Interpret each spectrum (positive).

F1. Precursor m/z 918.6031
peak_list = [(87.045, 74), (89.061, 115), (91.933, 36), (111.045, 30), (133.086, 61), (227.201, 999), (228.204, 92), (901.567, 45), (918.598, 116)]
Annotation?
Ion formula probably C44H88NO18+. Estimated probability 0.61. Observed at 2.7 min.

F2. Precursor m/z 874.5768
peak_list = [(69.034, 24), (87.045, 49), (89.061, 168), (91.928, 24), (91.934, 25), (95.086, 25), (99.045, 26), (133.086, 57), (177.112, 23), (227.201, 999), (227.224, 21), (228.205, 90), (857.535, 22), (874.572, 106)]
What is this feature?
Fragment formulas: 227.201 C14H27O2+, 133.086 C6H13O3+, 89.061 C4H9O2+, 87.045 C4H7O2+. Ion formula probably C42H84NO17+. Estimated probability 0.66. Observed at 2.8 min.

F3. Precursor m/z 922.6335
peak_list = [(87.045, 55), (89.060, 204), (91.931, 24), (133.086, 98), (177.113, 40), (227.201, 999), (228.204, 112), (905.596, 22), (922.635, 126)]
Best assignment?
Fragments: 227.201 C14H27O2+, 133.086 C6H13O3+, 89.060 C4H9O2+. Tentatively CCCCCCCCCCCC(=O)OCCOCCOCCOCCOCCOCCOCCOCCOCCOCCOCCOCCOCCOCCOCCOCCO or a related isomer (C44H88O18, [M+NH4]+). Class: Fatty Acyls. Estimated probability 0.53. Observed at 2.8 min.
Ranked candidates for C44H88O18 [M+NH4]+: CCCCCCCCCCCC(=O)OCCOCCOCCOCCOCCOCCOCCOCCOCCOCCOCCOCCOCCOCCOCCOCCO 0.53; none of these 0.47

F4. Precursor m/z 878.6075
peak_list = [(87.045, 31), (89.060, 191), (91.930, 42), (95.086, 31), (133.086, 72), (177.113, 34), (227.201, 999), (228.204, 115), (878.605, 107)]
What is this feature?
Likely CCCCCCCCCCCC(=O)OCCOCCOCCOCCOCCOCCOCCOCCOCCOCCOCCOCCOCCOCCOCCO or a close isomer (C42H84O17, [M+NH4]+). Estimated probability 0.75. Observed at 2.8 min.
Ranked candidates for C42H84O17 [M+NH4]+: CCCCCCCCCCCC(=O)OCCOCCOCCOCCOCCOCCOCCOCCOCCOCCOCCOCCOCCOCCOCCO 0.75; none of these 0.25

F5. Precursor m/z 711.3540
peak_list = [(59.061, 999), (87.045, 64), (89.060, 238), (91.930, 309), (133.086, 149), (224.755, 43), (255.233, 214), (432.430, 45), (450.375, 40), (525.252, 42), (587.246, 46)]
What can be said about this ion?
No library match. No formula scored well. Small ions: 89.060 C4H9O2+, 87.045 C4H7O2+, 59.061 C2H7N2+. Often a marker: 89.060 (polyethylene glycol unit); isomers are possible. Observed at 2.9 min.

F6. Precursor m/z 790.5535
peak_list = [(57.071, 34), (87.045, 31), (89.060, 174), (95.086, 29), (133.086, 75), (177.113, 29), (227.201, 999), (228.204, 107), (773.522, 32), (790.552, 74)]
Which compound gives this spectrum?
Likely CCCCCCCCCCCC(=O)OCCOCCOCCOCCOCCOCCOCCOCCOCCOCCOCCOCCOCCO or a close isomer (C38H76O15, [M+NH4]+). Estimated probability 0.73. Observed at 2.9 min.
Ranked candidates for C38H76O15 [M+NH4]+: CCCCCCCCCCCC(=O)OCCOCCOCCOCCOCCOCCOCCOCCOCCOCCOCCOCCOCCO 0.73; none of these 0.27

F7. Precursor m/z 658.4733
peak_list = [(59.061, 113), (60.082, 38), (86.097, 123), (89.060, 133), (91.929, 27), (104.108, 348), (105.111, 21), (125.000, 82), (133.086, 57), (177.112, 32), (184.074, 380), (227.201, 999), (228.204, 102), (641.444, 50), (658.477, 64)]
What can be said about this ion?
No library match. No formula scored well. Small ions: 104.108 C5H14NO+, 89.060 C4H9O2+, 86.097 C5H12N+. Often a marker: 104.108 (choline); isomers are possible. Observed at 3.0 min.

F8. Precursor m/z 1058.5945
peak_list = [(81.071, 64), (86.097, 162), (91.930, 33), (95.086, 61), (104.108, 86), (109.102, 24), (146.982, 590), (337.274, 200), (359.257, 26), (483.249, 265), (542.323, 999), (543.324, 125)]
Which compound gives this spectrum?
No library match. No formula scored well. Small ions: 104.108 C5H14NO+, 86.097 C5H12N+, 81.071 C6H9+. Often a marker: 86.097 (leucine or isoleucine immonium); isomers are possible. Observed at 3.1 min.

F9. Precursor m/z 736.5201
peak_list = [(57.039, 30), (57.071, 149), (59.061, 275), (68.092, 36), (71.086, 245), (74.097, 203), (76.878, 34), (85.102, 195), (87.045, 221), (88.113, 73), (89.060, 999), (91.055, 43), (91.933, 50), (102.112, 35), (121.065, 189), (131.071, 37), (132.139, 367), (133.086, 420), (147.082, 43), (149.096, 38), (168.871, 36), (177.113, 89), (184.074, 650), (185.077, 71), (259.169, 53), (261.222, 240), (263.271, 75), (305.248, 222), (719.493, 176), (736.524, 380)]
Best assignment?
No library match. No formula scored well. Precursor loses NH3 to 719.493. Small ions: 132.139 C7H18NO+, 89.060 C4H9O2+, 59.061 C2H7N2+. Often a marker: 89.060 (polyethylene glycol unit); isomers are possible. Observed at 3.5 min.

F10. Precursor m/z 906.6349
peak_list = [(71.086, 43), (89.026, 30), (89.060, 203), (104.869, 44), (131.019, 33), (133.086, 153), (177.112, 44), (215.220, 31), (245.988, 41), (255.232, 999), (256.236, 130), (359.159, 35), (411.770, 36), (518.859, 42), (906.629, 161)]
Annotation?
Likely CCCCCCCCCCCCCC(=O)OCCOCCOCCOCCOCCOCCOCCOCCOCCOCCOCCOCCOCCOCCOCCO or a close isomer (C44H88O17, [M+NH4]+). Estimated probability 0.76. Observed at 3.7 min.
Ranked candidates for C44H88O17 [M+NH4]+: CCCCCCCCCCCCCC(=O)OCCOCCOCCOCCOCCOCCOCCOCCOCCOCCOCCOCCOCCOCCOCCO 0.76; none of these 0.24

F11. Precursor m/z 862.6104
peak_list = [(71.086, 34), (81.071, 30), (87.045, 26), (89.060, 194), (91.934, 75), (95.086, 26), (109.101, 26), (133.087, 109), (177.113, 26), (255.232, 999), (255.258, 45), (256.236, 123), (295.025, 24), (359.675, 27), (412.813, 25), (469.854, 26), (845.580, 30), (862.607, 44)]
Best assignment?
Likely CCCCCCCCCCCCCC(=O)OCCOCCOCCOCCOCCOCCOCCOCCOCCOCCOCCOCCOCCOCCO or a close isomer (C42H84O16, [M+NH4]+). Class: Fatty Acyls. Estimated probability 0.76. Observed at 3.7 min.
Ranked candidates for C42H84O16 [M+NH4]+: CCCCCCCCCCCCCC(=O)OCCOCCOCCOCCOCCOCCOCCOCCOCCOCCOCCOCCOCCOCCO 0.76; none of these 0.24

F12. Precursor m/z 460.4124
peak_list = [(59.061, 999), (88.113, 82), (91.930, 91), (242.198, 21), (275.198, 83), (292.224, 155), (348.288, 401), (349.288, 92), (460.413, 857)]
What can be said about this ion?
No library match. No formula scored well. Small ions: 88.113 C5H14N+, 59.061 C2H7N2+. Observed at 4.3 min.

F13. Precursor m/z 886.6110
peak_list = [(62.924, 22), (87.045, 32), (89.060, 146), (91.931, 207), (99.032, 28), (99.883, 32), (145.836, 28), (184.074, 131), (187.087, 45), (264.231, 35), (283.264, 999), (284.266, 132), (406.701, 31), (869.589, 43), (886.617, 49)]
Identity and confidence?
Tentatively Bis[2-(2-butoxyethoxy)ethyl] hexandioate, CCCCOCCOCCOC(=O)CCCCC(=O)OCCOCCOCCCC (C22H42O8, [2M+NH4]+). This ion alone may not settle the call. Estimated probability 0.63. Observed at 4.7 min.

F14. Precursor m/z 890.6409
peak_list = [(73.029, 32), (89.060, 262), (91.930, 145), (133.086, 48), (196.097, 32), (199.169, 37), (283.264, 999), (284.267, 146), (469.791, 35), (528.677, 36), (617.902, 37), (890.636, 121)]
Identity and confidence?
Likely CCCCCCCCCCCCCCCC(=O)OCCOCCOCCOCCOCCOCCOCCOCCOCCOCCOCCOCCOCCOCCO or a close isomer (C44H88O16, [M+NH4]+). Estimated probability 0.72. Observed at 4.7 min.
Ranked candidates for C44H88O16 [M+NH4]+: CCCCCCCCCCCCCCCC(=O)OCCOCCOCCOCCOCCOCCOCCOCCOCCOCCOCCOCCOCCOCCO 0.72; none of these 0.28

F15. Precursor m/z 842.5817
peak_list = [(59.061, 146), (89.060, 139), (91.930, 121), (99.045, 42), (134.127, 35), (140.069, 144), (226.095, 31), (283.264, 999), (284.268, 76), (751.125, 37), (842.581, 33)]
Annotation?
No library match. No formula scored well. Small ions: 89.060 C4H9O2+, 59.061 C2H7N2+. Observed at 4.7 min.

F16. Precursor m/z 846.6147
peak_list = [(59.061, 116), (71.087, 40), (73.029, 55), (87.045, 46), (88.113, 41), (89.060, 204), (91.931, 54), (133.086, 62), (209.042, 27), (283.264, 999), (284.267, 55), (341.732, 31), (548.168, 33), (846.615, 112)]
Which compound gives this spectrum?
Likely CCCCCCCCCCCCCCCC(=O)OCCOCCOCCOCCOCCOCCOCCOCCOCCOCCOCCOCCOCCO or a close isomer (C42H84O15, [M+NH4]+). Estimated probability 0.72. Observed at 4.7 min.
Ranked candidates for C42H84O15 [M+NH4]+: CCCCCCCCCCCCCCCC(=O)OCCOCCOCCOCCOCCOCCOCCOCCOCCOCCOCCOCCOCCO 0.72; none of these 0.28

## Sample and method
Organism or sample type: Homo sapiens
Instrument: Q-Exactive
Study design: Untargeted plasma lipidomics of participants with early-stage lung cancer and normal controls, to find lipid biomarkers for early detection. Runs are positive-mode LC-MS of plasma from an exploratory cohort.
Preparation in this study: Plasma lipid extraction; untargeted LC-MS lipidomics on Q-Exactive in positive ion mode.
Method: positive mode LC-MS, Q-Exactive
Material: plasma
Clinical group: normal control
Project: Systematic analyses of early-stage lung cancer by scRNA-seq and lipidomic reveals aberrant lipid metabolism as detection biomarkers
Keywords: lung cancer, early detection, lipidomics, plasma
